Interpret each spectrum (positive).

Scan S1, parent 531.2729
89.060[94.6] <C4H9O2+>,91.054[62.6] <C7H7+>,93.070[58.5] <C7H9+>,98.984[100.0] <H4O4P+>,105.070[54.3] <C8H9+>,119.086[53.8] <C9H11+>
131.086[71.7] <C10H11+>,145.101[63.3] <C11H13+>,155.011[92.2] <C3H8O5P+>,359.259[79.6] <C23H35O3+>
Annotation: A weak lead: LPG 20:5, C26H43O9P, [M+H]+. Confidence 0.59. RT 10.3 min.

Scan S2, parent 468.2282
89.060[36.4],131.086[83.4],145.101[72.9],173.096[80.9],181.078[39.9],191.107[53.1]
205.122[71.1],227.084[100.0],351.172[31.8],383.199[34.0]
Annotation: Formula candidates: C20H40NO7P2+ (score 0.52, explains 100%). Under C20H40NO7P2+: peaks explained: 351.172 C19H28O4P+, 227.084 C11H16O3P+, 205.122 C13H17O2+, 191.107 C12H15O2+, 173.096 C12H13O+, 145.101 C11H13+, 131.086 C10H11+, 89.060 C4H9O2+. RT 10.7 min.

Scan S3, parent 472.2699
95.085[11.7] <C7H11+>,109.101[14.0] <C8H13+>,119.086[11.1] <C9H11+>,121.101[13.1] <C9H13+>,135.117[9.9] <C10H15+>,149.133[11.2] <C11H17+>
192.066[9.3] <C10H10NO3+>,222.040[31.8] <C10H8NO5+>,236.056[100.0] <C11H10NO5+>,440.244[77.0] <C26H34NO5+>
Annotation: Ion C27H38NO6+, likely [M+H]+ of C27H37NO6; structure open. Confidence 0.86. RT 11.0 min.

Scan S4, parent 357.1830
81.070[8.8] <C6H9+>,107.086[13.1] <C8H11+>,109.065[9.0] <C7H9O+>,109.101[10.5] <C8H13+>,125.096[10.8] <C8H13O+>,199.052[12.8] <C11H12KO+>
203.128[10.2],269.130[100.0] <C16H22KO+>,322.283[8.6],325.151[11.5]
Annotation: Tentative composition C20H30KO3+. Confidence 0.54. RT 10.7 min.

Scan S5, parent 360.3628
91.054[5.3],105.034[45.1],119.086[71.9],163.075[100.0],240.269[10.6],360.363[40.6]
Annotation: Ion C25H46N+, likely [M]+ of C25H46N; structure open. Much of the strong signal is not assigned to this ion. RT 10.3 min.

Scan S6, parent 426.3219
99.044[100.0] <C5H7O2+>,105.070[47.0] <C8H9+>,107.086[41.4] <C8H11+>,119.086[48.5] <C9H11+>,131.071[89.5] <C6H11O3+>,131.086[45.8] <C10H11+>
133.101[44.1] <C10H13+>,145.101[42.8] <C11H13+>,317.175[45.7],377.197[53.7]
Annotation: Ion C24H44NO5+, likely [M+NH4]+ of C24H40O5; structure open. Confidence 0.78. RT 10.1 min.

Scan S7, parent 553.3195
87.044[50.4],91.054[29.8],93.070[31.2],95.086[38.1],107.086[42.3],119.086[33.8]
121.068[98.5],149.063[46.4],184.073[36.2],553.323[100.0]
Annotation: By mass alone: 119.086 C9H11+, 107.086 C8H11+, 95.086 C7H11+, 93.070 C7H9+, 91.054 C7H7+, 87.044 C4H7O2+. RT 9.6 min.

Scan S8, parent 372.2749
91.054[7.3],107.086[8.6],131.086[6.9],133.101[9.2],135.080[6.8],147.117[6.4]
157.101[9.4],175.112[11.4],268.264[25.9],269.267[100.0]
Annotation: The ion is C20H38NO5+. A better scan would help confirm this. RT 9.4 min.

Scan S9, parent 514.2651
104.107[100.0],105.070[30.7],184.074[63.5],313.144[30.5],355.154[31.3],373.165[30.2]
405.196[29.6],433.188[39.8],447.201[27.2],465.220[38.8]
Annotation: By mass alone: 105.070 C8H9+, 104.107 C5H14NO+. RT 9.5 min.

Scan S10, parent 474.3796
81.070[6.5] <C6H9+>,85.101[5.1] <C6H13+>,95.086[10.4] <C7H11+>,109.101[6.6] <C8H13+>,229.217[4.3] <C14H29O2+>,236.150[5.6] <C10H22NO5+>
285.243[100.0] <C17H33O3+>,474.380[45.3] <C26H52NO6+ precursor>
Annotation: Tentative composition C26H52NO6+. Confidence 0.75. RT 9.9 min.

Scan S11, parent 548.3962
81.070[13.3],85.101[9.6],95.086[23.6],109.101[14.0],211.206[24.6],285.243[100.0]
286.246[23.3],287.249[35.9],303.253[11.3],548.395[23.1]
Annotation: By mass alone: 109.101 C8H13+, 95.086 C7H11+, 85.101 C6H13+, 81.070 C6H9+. RT 9.9 min.

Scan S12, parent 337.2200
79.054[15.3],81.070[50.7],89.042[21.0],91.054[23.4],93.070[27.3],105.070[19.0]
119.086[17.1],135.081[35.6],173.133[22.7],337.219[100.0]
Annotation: Formula candidates: C20H33O2S+ (score 0.88, explains 96%). Under C20H33O2S+: assigned ions: 173.133 C13H17+, 135.081 C9H11O+, 119.086 C9H11+, 105.070 C8H9+, 93.070 C7H9+, 91.054 C7H7+, 89.042 C4H9S+, 81.070 C6H9+, 79.054 C6H7+. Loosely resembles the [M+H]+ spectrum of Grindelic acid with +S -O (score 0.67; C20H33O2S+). RT 11.0 min.

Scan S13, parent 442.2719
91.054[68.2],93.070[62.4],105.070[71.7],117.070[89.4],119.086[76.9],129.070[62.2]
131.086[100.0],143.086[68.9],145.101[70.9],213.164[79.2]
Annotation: Formula candidates: C23H41NO5P+ (score 0.70, explains 91%). If right, neutral C23H40NO5P, [M+H]+. Under C23H41NO5P+: fragment formulas: 213.164 C16H21+, 145.101 C11H13+, 143.086 C11H11+, 131.086 C10H11+, 129.070 C10H9+, 119.086 C9H11+, 117.070 C9H9+, 105.070 C8H9+, 93.070 C7H9+, 91.054 C7H7+. RT 10.7 min.

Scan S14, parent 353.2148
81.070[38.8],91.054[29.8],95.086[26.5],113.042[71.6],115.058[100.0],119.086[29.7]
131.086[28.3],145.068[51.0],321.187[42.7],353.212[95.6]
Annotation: By mass alone: 131.086 C10H11+, 119.086 C9H11+, 95.086 C7H11+, 91.054 C7H7+, 81.070 C6H9+. Formula candidates: C20H33O3S+ (score 0.42, explains 94%). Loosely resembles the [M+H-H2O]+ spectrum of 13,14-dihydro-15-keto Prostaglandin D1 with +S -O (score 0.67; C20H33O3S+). RT 10.7 min.

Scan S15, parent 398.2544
91.054[86.7] <C7H7+>,93.070[65.0] <C7H9+>,117.070[88.1] <C9H9+>,131.086[100.0] <C10H11+>,143.086[66.9] <C11H11+>,145.101[70.8] <C11H13+>
157.101[89.7] <C12H13+>,159.117[79.2] <C12H15+>,183.117[96.3] <C14H15+>,201.127[85.7] <C14H17O+>
Annotation: Ion C21H36NO6+, likely [M+NH4]+ of C21H32O6; structure open. Confidence 0.86. RT 9.7 min.

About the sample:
Source given for the study: Ocean Environmental Samples
Instrument: Q Exactive
Method: Q Exactive
Setting: ocean, CCE P2107 cruise
Dataset: 220420 CCEP2107JA EnvMetabOrbi
Tags: Ocean
